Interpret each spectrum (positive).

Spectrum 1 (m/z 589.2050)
105.0700  128 C8H9+,
119.0504  42,
133.0649  250 C9H9O+,
137.0597  164 C8H9O2+,
147.0441  245 C9H7O2+,
149.0608  23,
161.0598  1000 C10H9O2+,
162.0634  125,
167.0726  58,
184.0510  38,
191.0702  110 C11H11O3+,
193.0860  615 C11H13O3+,
194.0896  81,
215.0683  167 C11H12NaO3+,
233.0785  292 C11H14NaO4+,
234.0844  44,
425.1559  143 C22H26NaO7+,
426.1678  46
Ion formula probably C31H34NaO10+. Confidence 0.58. tR 4.6 min.

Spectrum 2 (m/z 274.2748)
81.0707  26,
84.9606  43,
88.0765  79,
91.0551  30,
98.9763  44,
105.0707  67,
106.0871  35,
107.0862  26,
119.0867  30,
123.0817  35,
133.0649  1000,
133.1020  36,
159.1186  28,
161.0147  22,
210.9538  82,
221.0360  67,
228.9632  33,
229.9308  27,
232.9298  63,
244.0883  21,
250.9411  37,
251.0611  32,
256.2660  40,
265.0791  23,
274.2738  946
Ion formula C16H36NO2+; adduct and structure open. tR 4.6 min.

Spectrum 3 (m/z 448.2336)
80.9485  22,
81.0343  35,
103.0399  26,
129.0558  30,
133.0649  1000 C9H9O+,
134.0700  111,
151.0766  37,
279.1270  71,
297.1328  286 C15H21O6+,
298.1388  36
Likely formula C24H30O7 ([M+NH4]+, ion C24H34NO7+). This scan alone may not settle the call. Confidence 0.91. tR 4.6 min.

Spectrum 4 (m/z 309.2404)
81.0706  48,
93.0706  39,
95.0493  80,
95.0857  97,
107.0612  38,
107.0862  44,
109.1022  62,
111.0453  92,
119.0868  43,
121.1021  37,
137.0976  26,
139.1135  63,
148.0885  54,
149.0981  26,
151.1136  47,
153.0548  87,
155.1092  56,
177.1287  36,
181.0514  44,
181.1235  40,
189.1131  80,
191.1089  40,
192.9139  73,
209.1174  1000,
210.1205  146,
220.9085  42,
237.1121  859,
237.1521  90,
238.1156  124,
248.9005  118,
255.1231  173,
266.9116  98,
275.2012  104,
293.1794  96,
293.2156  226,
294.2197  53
Ion formula probably C17H34NaO3+. Another ion of the same compound would help confirm this. Some main peaks are unassigned, so the spectrum may be mixed. tR 4.6 min.

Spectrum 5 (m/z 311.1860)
81.0707  31,
84.9604  21,
93.0706  26,
95.0502  28,
95.0863  29,
107.0612  20,
109.1025  23,
111.0442  62 C6H7O2+,
148.0888  41,
153.0548  76 C8H9O3+,
181.0497  42 C9H9O4+,
181.1250  25,
189.1160  40,
191.1072  48 C12H15O2+,
209.0899  32,
209.1174  1000 C12H17O3+,
210.1207  154,
237.0792  29,
237.1122  798 C13H17O4+ loss of C4H10O,
237.1531  24,
238.1157  129,
248.9048  61,
255.1227  166 C13H19O5+ loss of C4H8,
256.1306  31,
266.9151  42,
275.2020  42,
293.1788  75,
293.2159  100,
294.1821  22,
294.2179  27,
311.1858  62 C17H27O5+ (precursor)
Likely formula C17H26O5 ([M+H]+, ion C17H27O5+). Confidence 0.87. tR 4.6 min.

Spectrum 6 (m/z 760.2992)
95.0863  31,
103.0396  28,
105.8985  30,
107.0497  21,
119.0503  38,
147.0441  1000 C9H7O2+,
148.0486  83,
167.0714  30,
184.0757  40 C12H10NO+,
191.0722  37,
201.0597  22,
337.1110  28,
351.1257  34,
368.1301  50 C24H18NO3+,
383.1489  609 C22H23O6+,
384.1588  129 C25H22NO3+,
575.5159  44,
656.6277  24,
750.4006  29
Likely formula C41H42O13 ([M+NH4]+, ion C41H46NO13+). Confidence 0.71. tR 4.5 min.

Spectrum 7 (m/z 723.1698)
147.0439  181 C9H7O2+,
155.0713  23,
169.0273  50,
179.0728  80,
186.0291  102 C9H7NaO3+•,
213.0554  91 C13H9O3+,
230.0551  525 C11H11NaO4+•,
231.0636  112 C11H12NaO4+,
233.0833  26,
282.0910  62,
338.0389  276 C16H11NaO7+•,
339.0478  24,
352.0622  88,
353.0240  37,
353.0635  1000 C17H14NaO7+,
354.0666  181,
365.1066  63,
366.1077  23,
393.0947  322 C20H18NaO7+,
394.1000  117,
397.1326  28,
405.0632  21,
559.1292  22,
723.1678  430 C37H32NaO14+ (precursor)
Ion formula probably C37H32NaO14+. Another ion of the same compound would help confirm this. Confidence 0.52. tR 4.6 min.

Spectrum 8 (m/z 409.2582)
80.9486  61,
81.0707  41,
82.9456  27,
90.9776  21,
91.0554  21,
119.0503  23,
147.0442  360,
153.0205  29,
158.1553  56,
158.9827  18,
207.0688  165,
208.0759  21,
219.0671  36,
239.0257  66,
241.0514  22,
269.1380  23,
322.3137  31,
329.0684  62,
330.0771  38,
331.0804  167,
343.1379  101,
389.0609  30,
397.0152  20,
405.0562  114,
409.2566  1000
Ion formula probably C23H37O6+. This scan alone may not settle the call. tR 4.6 min.

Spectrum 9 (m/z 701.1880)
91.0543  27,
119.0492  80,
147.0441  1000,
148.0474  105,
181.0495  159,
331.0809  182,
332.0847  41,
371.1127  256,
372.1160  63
Ranked ion formulas (unconfirmed): C25H37N2O21+, score 0.13. tR 4.6 min.

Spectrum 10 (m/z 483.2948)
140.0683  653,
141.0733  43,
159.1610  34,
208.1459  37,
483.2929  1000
Ion formula probably C24H44NaO8+. Another ion of the same compound would help confirm this. tR 4.7 min.

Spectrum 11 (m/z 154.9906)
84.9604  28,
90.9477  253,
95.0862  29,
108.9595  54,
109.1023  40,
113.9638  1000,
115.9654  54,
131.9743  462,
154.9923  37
Likely inorganic or metal-containing ion. Confidence 0.80. tR 4.6 min.

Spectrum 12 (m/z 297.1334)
81.0338  24,
123.0804  20,
129.0562  22,
133.0649  1000 C9H9O+,
134.0682  124,
204.9334  32,
232.9283  111,
250.9386  69
Likely formula C15H20O6 ([M+H]+, ion C15H21O6+). Confidence 0.87. tR 4.6 min.

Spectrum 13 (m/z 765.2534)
91.0549  32,
91.1247  23,
95.0863  44 C7H11+,
107.0500  35,
109.1017  27,
119.0499  39,
147.0441  1000 C9H7O2+,
148.0491  112,
167.0727  133,
205.0883  54,
219.0675  94,
231.1049  31,
240.1975  26,
263.1070  36,
351.1280  54,
368.1270  38,
383.1505  215,
384.1577  49,
437.1626  56,
550.9349  31,
569.1862  150,
570.1870  49,
575.5123  43,
601.2150  109,
765.2540  918 C41H42NaO13+ (precursor)
Ion formula probably C41H42NaO13+. Another ion of the same compound would help confirm this. Confidence 0.79. tR 4.6 min.

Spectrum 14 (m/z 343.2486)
79.0543  54 C6H7+,
81.0701  122 C6H9+,
83.0493  61 C5H7O+,
83.0856  53 C6H11+,
93.0699  128 C7H9+,
95.0491  75 C6H7O+,
95.0855  194 C7H11+,
97.1011  70 C7H13+,
99.0442  84 C5H7O2+,
99.0805  559 C6H11O+,
107.0856  87 C8H11+,
109.1012  173 C8H13+,
119.0857  102 C9H11+,
125.0962  101 C8H13O+,
131.0493  45 C9H7O+,
133.1012  85 C10H13+,
135.1172  63 C10H15+,
137.0961  116 C9H13O+,
149.1326  101 C11H17+,
151.1118  433 C10H15O+,
152.1152  58,
153.0930  51,
155.1067  261 C9H15O2+,
159.1167  92 C12H15+,
167.1428  75 C11H19O+,
173.1176  112 C9H17O3+,
177.1274  127 C12H17O+,
189.1150  73,
191.0703  50,
195.1379  307 C12H19O2+,
196.1413  52,
275.2003  203 C18H27O2+ loss of CH8O3,
276.2037  51,
293.2106  1000 C18H29O3+ loss of CH6O2,
294.2140  270,
313.1064  345
Tentatively the lipid FA 18:2;O3 methyl ester (C19H34O5, [M+H]+). Confidence 0.51. tR 4.7 min.

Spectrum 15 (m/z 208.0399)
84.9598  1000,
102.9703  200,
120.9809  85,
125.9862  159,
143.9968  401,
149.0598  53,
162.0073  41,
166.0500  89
Probably not a sample metabolite as such: calcium adduct ion, CaC7H10N3O2+. Confidence 0.80. tR 4.5 min.

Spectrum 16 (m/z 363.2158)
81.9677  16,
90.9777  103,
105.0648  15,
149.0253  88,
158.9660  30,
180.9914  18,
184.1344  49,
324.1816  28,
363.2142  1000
Ion formula probably C19H32NaO5+. This scan alone may not settle the call. tR 4.7 min.

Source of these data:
Organism or sample type: Zea mays with Bacillus subtilis
Mass spectrometer: Q-Exactive
Preparation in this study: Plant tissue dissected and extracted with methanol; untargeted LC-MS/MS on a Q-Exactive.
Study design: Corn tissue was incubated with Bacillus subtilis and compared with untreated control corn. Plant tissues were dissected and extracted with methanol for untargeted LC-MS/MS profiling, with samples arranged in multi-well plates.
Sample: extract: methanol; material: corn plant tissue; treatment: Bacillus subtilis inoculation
Dataset: Corn-Bacillus Interaction V
Keywords: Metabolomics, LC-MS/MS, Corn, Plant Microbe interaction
